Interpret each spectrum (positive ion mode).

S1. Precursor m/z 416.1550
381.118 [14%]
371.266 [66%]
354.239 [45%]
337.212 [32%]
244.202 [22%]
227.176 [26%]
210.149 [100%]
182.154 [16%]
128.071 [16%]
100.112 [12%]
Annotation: Best ion formula, uncertain: C18H26NO10+. Some main peaks are unassigned, so the spectrum may be mixed. tR 3.3 min.

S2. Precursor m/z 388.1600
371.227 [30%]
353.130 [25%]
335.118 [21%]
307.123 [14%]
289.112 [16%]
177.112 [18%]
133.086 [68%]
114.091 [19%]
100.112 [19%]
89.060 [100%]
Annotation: Likely formula C17H22O9 ([M+NH4]+, ion C17H26NO9+). This scan alone may not settle the call. tR 3.3 min.
Peaks: 89.060 = C4H9O2+ | 133.086 = C6H13O3+ | 177.112 = C8H17O4+

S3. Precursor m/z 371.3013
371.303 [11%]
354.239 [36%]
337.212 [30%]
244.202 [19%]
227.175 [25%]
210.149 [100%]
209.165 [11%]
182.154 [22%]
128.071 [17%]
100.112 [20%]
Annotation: Likely formula C19H38N4O3 ([M+H]+, ion C19H39N4O3+). This scan alone may not settle the call. tR 3.3 min.
Peaks: 100.112 = C6H14N+ | 128.071 = C6H10NO2+ | 182.154 = C11H20NO+ | 209.165 = C12H21N2O+ | 210.149 = C12H20NO2+ | 227.175 = C12H23N2O2+ | 244.202 = C12H26N3O2+ | 371.303 = precursor
Candidates for C19H38N4O3 [M+H]+, with the chance of each: NCCCCCCNC(=O)CCCCC(=O)NCCCCCCNC=O (in silico), p=0.14 | none of these, p=0.86

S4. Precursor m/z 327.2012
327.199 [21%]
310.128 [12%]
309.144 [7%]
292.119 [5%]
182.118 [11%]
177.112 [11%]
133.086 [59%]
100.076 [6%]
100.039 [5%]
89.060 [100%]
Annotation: [M+H]+ of C14H30O8; a weak lead is heptaethylene glycol, OCCOCCOCCOCCOCCOCCOCCO or something close to it. tR 3.3 min.
Peaks: 89.060 = C4H9O2+ | 133.086 = C6H13O3+ | 177.112 = C8H17O4+ | 327.199 = precursor
Candidates for C14H30O8 [M+H]+, with the chance of each: heptaethylene glycol, OCCOCCOCCOCCOCCOCCOCCO, p=0.13 | none of these, p=0.87

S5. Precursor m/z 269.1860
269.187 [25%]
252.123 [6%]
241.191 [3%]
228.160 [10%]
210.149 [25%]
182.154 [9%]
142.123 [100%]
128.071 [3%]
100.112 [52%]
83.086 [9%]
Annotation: Candidate ion formulas, none certain: C14H25N2O3+, score 0.65. The first would be C14H24N2O3 as [M+H]+. If C14H25N2O3+: fragments: 228.160 C12H22NO3+, 210.149 C12H20NO2+, 182.154 C11H20NO+, 142.123 C8H16NO+, 100.112 C6H14N+, 83.086 C6H11+. tR 3.3 min.

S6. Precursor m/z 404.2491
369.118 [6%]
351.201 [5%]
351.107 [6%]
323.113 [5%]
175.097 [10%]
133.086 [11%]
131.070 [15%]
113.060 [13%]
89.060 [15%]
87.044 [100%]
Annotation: Best ion formula, uncertain: C16H38NO10+. This ion alone may not settle the call. tR 3.4 min.
Peaks: 87.044 = C4H7O2+ | 89.060 = C4H9O2+ | 113.060 = C6H9O2+ | 131.070 = C6H11O3+ | 133.086 = C6H13O3+ | 175.097 = C8H15O4+ | 351.201 = C16H31O8+ (loss of 2 H2O + NH3)

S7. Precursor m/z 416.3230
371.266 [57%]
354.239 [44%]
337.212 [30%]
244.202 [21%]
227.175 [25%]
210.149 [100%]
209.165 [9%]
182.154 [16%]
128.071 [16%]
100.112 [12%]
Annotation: Neutral losses: C2H7N to 371.266. Small ions: 128.071 C6H10NO2+, 100.112 C6H14N+. tR 3.4 min.

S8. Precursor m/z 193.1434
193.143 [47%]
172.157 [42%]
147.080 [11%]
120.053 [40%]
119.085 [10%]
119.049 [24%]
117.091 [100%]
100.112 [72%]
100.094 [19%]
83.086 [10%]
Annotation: Likely formula C9H20O4 ([M+H]+, ion C9H21O4+). Some main peaks are unassigned, so the spectrum may be mixed. tR 3.4 min.

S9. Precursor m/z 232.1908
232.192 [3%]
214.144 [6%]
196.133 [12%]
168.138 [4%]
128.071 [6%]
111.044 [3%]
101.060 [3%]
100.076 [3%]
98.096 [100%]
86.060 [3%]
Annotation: Likely formula C12H25NO3 ([M+H]+, ion C12H26NO3+). tR 3.5 min.
Peaks: 98.096 = C6H12N+ | 168.138 = C10H18NO+ (loss of C2H8O2) | 232.192 = precursor

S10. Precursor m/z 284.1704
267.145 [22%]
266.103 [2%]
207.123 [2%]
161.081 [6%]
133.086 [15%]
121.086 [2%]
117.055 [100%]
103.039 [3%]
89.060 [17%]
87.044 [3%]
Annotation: [M+NH4]+ of C11H22O7; best candidate, uncertain: COC(=O)COCCOCCOCCOCCO. Likely class: Carboxylic acids and derivatives. tR 3.5 min.
Peaks: 89.060 = C4H9O2+ | 117.055 = C5H9O3+ | 133.086 = C6H13O3+ | 267.145 = C11H23O7+ (loss of NH3)
Candidates for C11H22O7 [M+NH4]+, with the chance of each: COC(=O)COCCOCCOCCOCCO, p=0.69 | none of these, p=0.31

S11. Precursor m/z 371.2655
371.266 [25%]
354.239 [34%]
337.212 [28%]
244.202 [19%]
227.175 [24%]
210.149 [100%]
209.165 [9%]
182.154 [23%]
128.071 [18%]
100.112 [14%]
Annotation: [M+H]+ of C18H34N4O4, probably N'-[6-[(6-amino-6-oxohexanoyl)amino]hexyl]hexanediamide, NC(=O)CCCCC(=O)NCCCCCCNC(=O)CCCCC(N)=O. tR 3.6 min.
Peaks: 100.112 = C6H14N+ | 128.071 = C6H10NO2+ from *C(=O)CCCCC(N)=O | 182.154 = C11H20NO+ | 209.165 = C12H21N2O+ | 210.149 = C12H20NO2+ | 227.175 = C12H23N2O2+ from *CCCCCCNC(=O)CCCCC(N)=O | 244.202 = C12H26N3O2+ from *NCCCCCCNC(=O)CCCCC(N)=O | 354.239 = C18H32N3O4+ (loss of NH3) | 371.266 = precursor
Candidates for C18H34N4O4 [M+H]+, with the chance of each: N'-[6-[(6-amino-6-oxohexanoyl)amino]hexyl]hexanediamide, NC(=O)CCCCC(=O)NCCCCCCNC(=O)CCCCC(N)=O, p=0.76 | none of these, p=0.24

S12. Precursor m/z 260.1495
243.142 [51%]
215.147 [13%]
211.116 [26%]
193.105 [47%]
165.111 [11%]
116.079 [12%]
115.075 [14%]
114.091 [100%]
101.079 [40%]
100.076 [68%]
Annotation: Likely formula C12H21NO5 ([M+H]+, ion C12H22NO5+). tR 3.6 min.

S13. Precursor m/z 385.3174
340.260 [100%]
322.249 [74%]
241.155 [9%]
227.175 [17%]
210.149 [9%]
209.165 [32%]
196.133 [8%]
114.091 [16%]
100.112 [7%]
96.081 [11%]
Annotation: Likely formula C20H40N4O3 ([M+H]+, ion C20H41N4O3+). Likely class: Carboxylic acids and derivatives. This scan alone may not settle the call. tR 3.7 min.
Peaks: 96.081 = C6H10N+ | 100.112 = C6H14N+ | 114.091 = C6H12NO+ | 196.133 = C11H18NO2+ | 209.165 = C12H21N2O+ | 210.149 = C12H20NO2+ | 227.175 = C12H23N2O2+ | 241.155 = C12H21N2O3+ | 322.249 = C18H32N3O2+ (loss of C2H9NO) | 340.260 = C18H34N3O3+ (loss of C2H7N)
Candidates for C20H40N4O3 [M+H]+, with the chance of each: CC(=O)NCCCCCCNC(=O)CCCCC(=O)NCCCCCCN (in silico), p=0.17 | none of these, p=0.83

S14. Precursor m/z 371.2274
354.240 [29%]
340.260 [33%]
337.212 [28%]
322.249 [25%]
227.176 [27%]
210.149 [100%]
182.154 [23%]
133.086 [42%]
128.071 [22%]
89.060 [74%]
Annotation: The ion is C16H35O9+. Some main peaks are unassigned, so the spectrum may be mixed. tR 3.7 min.

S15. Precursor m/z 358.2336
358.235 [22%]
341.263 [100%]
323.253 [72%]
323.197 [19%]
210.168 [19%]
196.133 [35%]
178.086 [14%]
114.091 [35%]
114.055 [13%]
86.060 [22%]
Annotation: The ion is C17H32N3O5+. This scan alone may not settle the call. tR 3.7 min.

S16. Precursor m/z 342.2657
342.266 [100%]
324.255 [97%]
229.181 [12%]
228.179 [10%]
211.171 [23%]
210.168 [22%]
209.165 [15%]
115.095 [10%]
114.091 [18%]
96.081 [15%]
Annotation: Neutral losses: H2O to 324.255. Small ions: 114.091 C6H12NO+, 96.081 C6H10N+. tR 3.8 min.

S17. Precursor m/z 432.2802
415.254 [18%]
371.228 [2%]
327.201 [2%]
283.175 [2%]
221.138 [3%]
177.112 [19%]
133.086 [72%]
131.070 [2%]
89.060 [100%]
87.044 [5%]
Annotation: [M+NH4]+ of C18H38O10, probably Nonaethylene glycol, OCCOCCOCCOCCOCCOCCOCCOCCOCCO. Likely class: Organooxygen compounds. tR 3.8 min.
Peaks: 87.044 = C4H7O2+ | 89.060 = C4H9O2+ from *CCOCCO | 133.086 = C6H13O3+ from *CCOCCOCCO | 177.112 = C8H17O4+ from *CCOCCOCCOCCO | 415.254 = C18H39O10+ (loss of NH3)
Candidates for C18H38O10 [M+NH4]+, with the chance of each: Nonaethylene glycol, OCCOCCOCCOCCOCCOCCOCCOCCOCCO, p=0.88 | none of these, p=0.12

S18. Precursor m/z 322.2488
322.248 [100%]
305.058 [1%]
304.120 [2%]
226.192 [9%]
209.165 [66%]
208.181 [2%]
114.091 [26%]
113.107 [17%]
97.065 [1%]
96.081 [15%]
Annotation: Best ion formula, uncertain: C18H32N3O2+. tR 3.8 min.
Peaks: 96.081 = C6H10N+ | 113.107 = C6H13N2+ | 114.091 = C6H12NO+ | 209.165 = C12H21N2O+ | 226.192 = C12H24N3O+ (loss of C6H8O) | 322.248 = precursor

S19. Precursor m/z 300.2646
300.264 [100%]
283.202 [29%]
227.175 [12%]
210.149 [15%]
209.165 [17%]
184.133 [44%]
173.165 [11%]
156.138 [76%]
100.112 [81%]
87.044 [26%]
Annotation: Likely formula C16H33N3O2 ([M+H]+, ion C16H34N3O2+). tR 3.8 min.
Peaks: 87.044 = C4H7O2+ | 100.112 = C6H14N+ | 156.138 = C9H18NO+ | 173.165 = C9H21N2O+ | 184.133 = C10H18NO2+ | 227.175 = C12H23N2O2+ (loss of C4H11N) | 300.264 = precursor

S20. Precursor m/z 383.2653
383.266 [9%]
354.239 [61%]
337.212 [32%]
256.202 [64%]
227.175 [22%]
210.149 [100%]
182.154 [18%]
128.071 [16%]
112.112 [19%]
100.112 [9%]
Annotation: Likely formula C19H34N4O4 ([M+H]+, ion C19H35N4O4+). tR 3.8 min.
Peaks: 100.112 = C6H14N+ | 112.112 = C7H14N+ | 128.071 = C6H10NO2+ | 182.154 = C11H20NO+ | 210.149 = C12H20NO2+ | 227.175 = C12H23N2O2+ | 256.202 = C13H26N3O2+ | 337.212 = C18H29N2O4+ (loss of CH6N2) | 354.239 = C18H32N3O4+ (loss of CH3N) | 383.266 = precursor

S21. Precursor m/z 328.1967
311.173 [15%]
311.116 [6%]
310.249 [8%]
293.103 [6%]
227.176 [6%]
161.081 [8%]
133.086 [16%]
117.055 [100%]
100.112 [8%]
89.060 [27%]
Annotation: [M+NH4]+ of C13H26O8; a weak lead is COC(=O)COCCOCCOCCOCCOCCO or something close to it. tR 3.9 min.
Peaks: 89.060 = C4H9O2+ | 117.055 = C5H9O3+ | 133.086 = C6H13O3+ | 161.081 = C7H13O4+
Candidates for C13H26O8 [M+NH4]+, with the chance of each: COC(=O)COCCOCCOCCOCCOCCO, p=0.24 | none of these, p=0.76

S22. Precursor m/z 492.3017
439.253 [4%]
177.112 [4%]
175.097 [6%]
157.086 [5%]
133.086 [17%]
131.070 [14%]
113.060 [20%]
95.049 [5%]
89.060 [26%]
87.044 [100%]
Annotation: [M+NH4]+ of C20H42O12; a weak lead is OCCOCCOCCOCCOCCOOCCOCCOCCOCCOCCO or something close to it. Likely class: Organooxygen compounds. tR 3.9 min.
Peaks: 87.044 = C4H7O2+ | 89.060 = C4H9O2+ | 95.049 = C6H7O+ | 113.060 = C6H9O2+ | 131.070 = C6H11O3+ | 133.086 = C6H13O3+ | 157.086 = C8H13O3+ | 175.097 = C8H15O4+ | 177.112 = C8H17O4+
Candidates for C20H42O12 [M+NH4]+, with the chance of each: OCCOCCOCCOCCOCCOOCCOCCOCCOCCOCCO, p=0.20 | none of these, p=0.80

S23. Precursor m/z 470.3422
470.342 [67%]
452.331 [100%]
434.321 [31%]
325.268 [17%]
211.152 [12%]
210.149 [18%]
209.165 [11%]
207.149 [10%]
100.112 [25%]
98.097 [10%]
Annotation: Best ion formula, uncertain: C24H45N4O5+. The selected precursor is its M+1 isotope peak. tR 3.9 min.

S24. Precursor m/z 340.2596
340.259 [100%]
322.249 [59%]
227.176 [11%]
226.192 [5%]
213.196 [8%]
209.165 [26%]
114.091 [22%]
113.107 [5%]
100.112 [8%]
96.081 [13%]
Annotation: [M+H]+ of C18H33N3O3; best candidate, uncertain: O=C1CCCCCNC(=O)CCCCCNC(=O)CCCCCN1. Likely class: Lactams. tR 4.0 min.
Peaks: 96.081 = C6H10N+ | 100.112 = C6H14N+ | 113.107 = C6H13N2+ | 114.091 = C6H12NO+ | 209.165 = C12H21N2O+ | 213.196 = C12H25N2O+ | 226.192 = C12H24N3O+ | 227.176 = C12H23N2O2+ | 322.249 = C18H32N3O2+ (loss of H2O) | 340.259 = precursor
Candidates, with the chance of each: O=C1CCCCCNC(=O)CCCCCNC(=O)CCCCCN1 as [M+H]+, p=0.67 | 6-[6-(6-aminohexanoylamino)hexanoylamino]hexanoic acid, NCCCCCC(=O)NCCCCCC(=O)NCCCCCC(=O)O as [M+H-H2O]+, p=0.03 | none of these, p=0.30

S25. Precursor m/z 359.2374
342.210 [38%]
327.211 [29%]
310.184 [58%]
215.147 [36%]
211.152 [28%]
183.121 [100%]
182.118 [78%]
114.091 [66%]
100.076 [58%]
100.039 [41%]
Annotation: Best ion formula, uncertain: C17H32N3O5+. The selected precursor is its M+1 isotope peak. tR 4.0 min.

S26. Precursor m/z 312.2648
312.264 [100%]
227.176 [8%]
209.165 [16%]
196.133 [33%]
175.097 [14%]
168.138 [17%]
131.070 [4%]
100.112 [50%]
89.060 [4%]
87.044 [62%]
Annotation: Best ion formula, uncertain: C17H34N3O2+. tR 4.0 min.
Peaks: 87.044 = C4H7O2+ | 100.112 = C6H14N+ | 168.138 = C10H18NO+ | 196.133 = C11H18NO2+ | 209.165 = C12H21N2O+ | 227.176 = C12H23N2O2+ (loss of C5H11N) | 312.264 = precursor

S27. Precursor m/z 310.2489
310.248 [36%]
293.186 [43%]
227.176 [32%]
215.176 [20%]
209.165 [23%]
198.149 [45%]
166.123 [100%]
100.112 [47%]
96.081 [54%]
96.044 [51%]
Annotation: Best ion formula, uncertain: C17H32N3O2+. tR 4.2 min.
Peaks: 96.044 = C5H6NO+ | 96.081 = C6H10N+ | 100.112 = C6H14N+ | 166.123 = C10H16NO+ | 198.149 = C11H20NO2+ | 209.165 = C12H21N2O+ | 215.176 = C11H23N2O2+ (loss of C6H9N) | 227.176 = C12H23N2O2+ (loss of C5H9N) | 310.248 = precursor

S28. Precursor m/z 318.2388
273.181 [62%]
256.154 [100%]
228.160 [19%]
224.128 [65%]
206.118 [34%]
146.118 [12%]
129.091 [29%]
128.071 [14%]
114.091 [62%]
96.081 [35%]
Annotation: Neutral losses: C2H7N to 273.181. Small ions: 146.118 C7H16NO2+, 129.091 C7H13O2+, 128.071 C6H10NO2+, 114.091 C6H12NO+, 96.081 C6H10N+. Candidate ion formulas, none certain: C15H32N3O4+, score 0.39. tR 4.3 min.

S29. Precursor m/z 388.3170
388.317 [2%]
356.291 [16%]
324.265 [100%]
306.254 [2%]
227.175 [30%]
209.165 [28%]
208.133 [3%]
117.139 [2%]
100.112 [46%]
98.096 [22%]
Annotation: Likely formula C20H41N3O4 ([M+H]+, ion C20H42N3O4+). tR 4.3 min.
Peaks: 98.096 = C6H12N+ | 100.112 = C6H14N+ | 209.165 = C12H21N2O+ | 227.175 = C12H23N2O2+ | 324.265 = C18H34N3O2+ (loss of C2H8O2) | 356.291 = C19H38N3O3+ (loss of CH4O) | 388.317 = precursor

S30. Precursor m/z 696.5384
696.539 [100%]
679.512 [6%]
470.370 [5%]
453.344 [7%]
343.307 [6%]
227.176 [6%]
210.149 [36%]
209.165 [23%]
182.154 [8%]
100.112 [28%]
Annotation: Best ion formula, uncertain: C36H70N7O6+. tR 4.3 min.
Peaks: 100.112 = C6H14N+ | 182.154 = C11H20NO+ | 209.165 = C12H21N2O+ | 210.149 = C12H20NO2+ | 227.176 = C12H23N2O2+ | 343.307 = C18H39N4O2+ | 453.344 = C24H45N4O4+ | 470.370 = C24H48N5O4+ | 679.512 = C36H67N6O6+ (loss of NH3) | 696.539 = precursor

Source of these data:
Source given for the study: environmental samples
MS platform: Q Exactive
Study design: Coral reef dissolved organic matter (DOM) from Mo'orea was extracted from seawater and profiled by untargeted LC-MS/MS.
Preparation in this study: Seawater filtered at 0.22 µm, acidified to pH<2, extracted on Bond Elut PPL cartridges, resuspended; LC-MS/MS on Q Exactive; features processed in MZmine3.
Material: seawater DOM (PPL extract)
Setting: coral reef, Mo'orea
Method: Q Exactive LC-MS/MS, PPL extract
Study: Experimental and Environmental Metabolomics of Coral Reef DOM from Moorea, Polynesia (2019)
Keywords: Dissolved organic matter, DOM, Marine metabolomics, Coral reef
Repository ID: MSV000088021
